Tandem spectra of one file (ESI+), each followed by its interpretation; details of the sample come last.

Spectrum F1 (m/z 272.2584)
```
    57.071 ... 14 "C4H9+"
    58.066 ... 32 "C3H8N+"
    71.086 ... 8 "C5H11+"
    85.102 ... 3 "C6H13+"
    104.071 ... 38 "C4H10NO2+"
    272.258 ... 100 "precursor"
```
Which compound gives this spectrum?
Likely 2-(Dodecyldimethylammonio)acetate, CCCCCCCCCCCC[N+](C)(C)CC(=O)[O-] or a close isomer (C16H33NO2, [M+H]+). Likely class: Carboxylic acids and derivatives. (p = 0.82). Elutes at 8.1 min.
Candidates for C16H33NO2 [M+H]+, with the chance of each: 2-(Dodecyldimethylammonio)acetate, CCCCCCCCCCCC[N+](C)(C)CC(=O)[O-] 0.82; something else 0.18

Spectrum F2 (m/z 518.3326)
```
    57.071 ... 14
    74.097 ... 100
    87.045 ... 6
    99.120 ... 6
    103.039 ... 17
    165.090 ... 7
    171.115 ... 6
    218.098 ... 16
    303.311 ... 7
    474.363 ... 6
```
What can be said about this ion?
Fragments with one fitting formula: 103.039 C4H7O3+, 74.097 C4H12N+. No confident formula. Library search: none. Elutes at 8.1 min.

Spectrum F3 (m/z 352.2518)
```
    57.071 ... 8 "C4H9+"
    71.086 ... 3 "C5H11+"
    74.097 ... 9 "C4H12N+"
    84.081 ... 11 "C5H10N+"
    85.102 ... 2 "C6H13+"
    139.074 ... 1
    166.054 ... 7 "C5H12NO3S+"
    184.064 ... 27 "C5H14NO4S+"
    211.155 ... 1
    214.252 ... 2
    259.202 ... 1
    327.022 ... 2
    352.252 ... 100 "precursor"
```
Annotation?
Ion formula C17H38NO4S+; adduct and structure open. (p = 0.99). Elutes at 8.1 min.
Candidates for C17H37NO4S [M+H]+, with the chance of each: dodecyl-(2-hydroxy-3-sulfopropyl)-dimethylazanium, CCCCCCCCCCCC[N+](C)(C)CC(O)CS(=O)(=O)[O-] 0.30; something else 0.70

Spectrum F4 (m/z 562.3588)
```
    57.071 ... 13 "C4H9+"
    59.050 ... 7 "C3H7O+"
    74.097 ... 100
    87.045 ... 43 "C4H7O2+"
    89.060 ... 13 "C4H9O2+"
    103.039 ... 86 "C4H7O3+"
    111.117 ... 15 "C8H15+"
    121.065 ... 28 "C8H9O+"
    129.127 ... 10 "C8H17O+"
    131.070 ... 8 "C6H11O3+"
    133.065 ... 15 "C9H9O+"
    133.086 ... 13 "C6H13O3+"
    135.080 ... 10 "C9H11O+"
    161.096 ... 8 "C11H13O+"
    165.091 ... 7 "C10H13O2+"
    175.097 ... 9 "C8H15O4+"
    175.112 ... 13 "C12H15O+"
    217.095 ... 13
    217.120 ... 23
    231.174 ... 7
    275.200 ... 7
    303.332 ... 11
```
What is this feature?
Tentative composition C28H52NO10+. (p = 0.85). Elutes at 8.1 min.

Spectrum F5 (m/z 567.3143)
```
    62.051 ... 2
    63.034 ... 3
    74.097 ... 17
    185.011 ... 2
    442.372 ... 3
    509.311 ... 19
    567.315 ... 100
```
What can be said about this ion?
Tentative composition C28H48NaO10+. This ion alone may not settle the call. Elutes at 8.1 min.

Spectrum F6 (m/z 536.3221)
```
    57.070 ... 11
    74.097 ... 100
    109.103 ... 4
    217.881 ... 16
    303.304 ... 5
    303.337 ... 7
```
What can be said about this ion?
Fragments with one fitting formula: 74.097 C4H12N+, 57.070 C4H9+. Candidate ion formulas, none certain: C29H46NO8+ (score 0.50, explains 48%). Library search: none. Elutes at 8.2 min.

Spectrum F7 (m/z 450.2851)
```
    57.071 ... 10 "C4H9+"
    74.097 ... 100 "C4H12N+"
    79.002 ... 4 "CH3O4+"
    222.810 ... 5
    284.067 ... 5
    303.343 ... 6
    333.371 ... 5
```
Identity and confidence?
Tentative composition C25H40NO6+. This scan alone may not settle the call. (p = 0.70). Elutes at 8.2 min.

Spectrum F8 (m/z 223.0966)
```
    55.018 ... 8 "C3H3O+"
    93.070 ... 4 "C7H9+"
    107.085 ... 6 "C8H11+"
    119.085 ... 4 "C9H11+"
    121.101 ... 5 "C9H13+"
    123.080 ... 6 "C8H11O+"
    131.086 ... 4 "C10H11+"
    135.080 ... 4 "C9H11O+"
    135.116 ... 4 "C10H15+"
    139.075 ... 3 "C8H11O2+"
    149.024 ... 55 "C8H5O3+"
    149.096 ... 9 "C10H13O+"
    159.081 ... 4 "C11H11O+"
    163.075 ... 4 "C10H11O2+"
    167.071 ... 24 "C9H11O3+"
    177.055 ... 8 "C10H9O3+"
    177.091 ... 6 "C11H13O2+"
    181.086 ... 4 "C10H13O3+"
    195.100 ... 4
    195.117 ... 3
    208.072 ... 5
    223.096 ... 100 "precursor"
```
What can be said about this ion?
Likely formula C12H14O4 ([M+H]+, ion C12H15O4+). (p = 0.76). Elutes at 8.2 min.

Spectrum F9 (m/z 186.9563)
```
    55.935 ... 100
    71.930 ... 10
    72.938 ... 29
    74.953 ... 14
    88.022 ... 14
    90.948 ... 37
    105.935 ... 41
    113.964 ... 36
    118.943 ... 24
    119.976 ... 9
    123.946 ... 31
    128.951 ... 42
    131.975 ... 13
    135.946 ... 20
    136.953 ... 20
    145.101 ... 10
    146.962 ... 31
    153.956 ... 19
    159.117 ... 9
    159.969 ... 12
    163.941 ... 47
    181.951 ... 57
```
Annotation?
Reads as inorganic or metal-containing ion. (p = 0.80). Elutes at 8.2 min.

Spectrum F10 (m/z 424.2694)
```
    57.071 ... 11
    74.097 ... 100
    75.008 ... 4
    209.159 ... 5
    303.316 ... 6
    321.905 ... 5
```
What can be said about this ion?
Fragments with one fitting formula: 74.097 C4H12N+. Candidate ion formulas, none certain: C23H38NO6+ (score 0.47, explains 54%). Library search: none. Elutes at 8.2 min.

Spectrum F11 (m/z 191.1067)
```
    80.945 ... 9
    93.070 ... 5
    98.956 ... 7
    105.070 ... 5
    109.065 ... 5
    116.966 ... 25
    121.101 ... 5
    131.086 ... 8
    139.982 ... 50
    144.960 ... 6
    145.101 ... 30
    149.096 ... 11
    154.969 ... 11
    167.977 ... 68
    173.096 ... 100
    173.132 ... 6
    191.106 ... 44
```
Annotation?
Ion formula C12H15O2+; adduct and structure open. Elutes at 8.2 min.

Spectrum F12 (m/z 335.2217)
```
    95.086 ... 11 "C7H11+"
    107.086 ... 9 "C8H11+"
    109.101 ... 15 "C8H13+"
    119.086 ... 8 "C9H11+"
    121.101 ... 14 "C9H13+"
    123.117 ... 11 "C9H15+"
    133.102 ... 7 "C10H13+"
    145.101 ... 12 "C11H13+"
    147.117 ... 16 "C11H15+"
    173.096 ... 36 "C12H13O+"
    173.133 ... 11 "C13H17+"
    175.112 ... 11 "C12H15O+"
    197.133 ... 9
    213.163 ... 6
    215.143 ... 13 "C15H19O+"
    219.102 ... 55 "C13H15O3+"
    219.138 ... 7 "C14H19O2+"
    243.209 ... 8
    253.195 ... 10 "C19H25+"
    271.206 ... 100 "C19H27O+"
    289.182 ... 6 "C18H25O3+"
    289.216 ... 37
```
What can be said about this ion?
Likely formula C20H30O4 ([M+H]+, ion C20H31O4+). (p = 0.86). Elutes at 8.2 min.

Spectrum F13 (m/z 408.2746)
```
    57.071 ... 11 "C4H9+"
    74.097 ... 100 "C4H12N+"
    294.997 ... 5
    303.309 ... 7
    303.343 ... 6
    339.267 ... 5
```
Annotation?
Tentative composition C23H38NO5+. This ion alone may not settle the call. (p = 0.71). Elutes at 8.2 min.

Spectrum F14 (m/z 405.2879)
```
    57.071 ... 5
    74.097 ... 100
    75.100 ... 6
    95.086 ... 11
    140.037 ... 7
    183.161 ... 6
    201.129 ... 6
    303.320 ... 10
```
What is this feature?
Fragments with one fitting formula: 95.086 C7H11+, 74.097 C4H12N+. No confident formula. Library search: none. Elutes at 8.2 min.

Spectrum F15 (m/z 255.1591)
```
    57.071 ... 100 "C4H9+"
    80.948 ... 21
    95.086 ... 9 "C7H11+"
    107.086 ... 14 "C8H11+"
    125.024 ... 29 "C6H5O3+"
    125.097 ... 8 "C8H13O+"
    133.101 ... 8 "C10H13+"
    136.886 ... 7
    143.034 ... 20 "C6H7O4+"
    153.091 ... 16 "C9H13O2+"
    167.143 ... 9 "C11H19O+"
    171.118 ... 10 "C13H15+"
    181.086 ... 86 "C10H13O3+"
    181.102 ... 12
    185.133 ... 11
    185.152 ... 6
    195.138 ... 9 "C12H19O2+"
    199.096 ... 62
    209.133 ... 10
    213.129 ... 8
    227.181 ... 10
    237.125 ... 7
```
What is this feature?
Likely formula C14H22O4 ([M+H]+, ion C14H23O4+). (p = 0.88). Elutes at 8.3 min.
Candidates for C14H22O4 [M+H]+, with the chance of each: ditert-butyl (2Z,4E)-hexa-2,4-dienedioate, CC(C)(C)OC(=O)C=CC=CC(=O)OC(C)(C)C 0.04; 2,4-ditert-butylhexa-2,4-dienedioic acid, CC(C)(C)C(=CC(=O)O)C=C(C(=O)O)C(C)(C)C 0.04; CC(C)COC(=O)C=CC=CC(=O)OCC(C)C (in silico) 0.04; something else 0.88

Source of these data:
Source given for the study: environmental samples
Mass spectrometer: Q Exactive HF
Preparation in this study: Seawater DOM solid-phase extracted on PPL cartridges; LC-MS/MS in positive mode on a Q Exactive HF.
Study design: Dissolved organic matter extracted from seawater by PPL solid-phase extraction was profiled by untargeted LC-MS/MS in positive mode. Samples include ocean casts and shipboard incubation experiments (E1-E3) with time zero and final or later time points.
Sample metadata: setting: incubation experiment E2; method: LC-MS/MS positive mode, Q Exactive HF; material: seawater dissolved organic matter; extract: PPL solid-phase extraction
Dataset: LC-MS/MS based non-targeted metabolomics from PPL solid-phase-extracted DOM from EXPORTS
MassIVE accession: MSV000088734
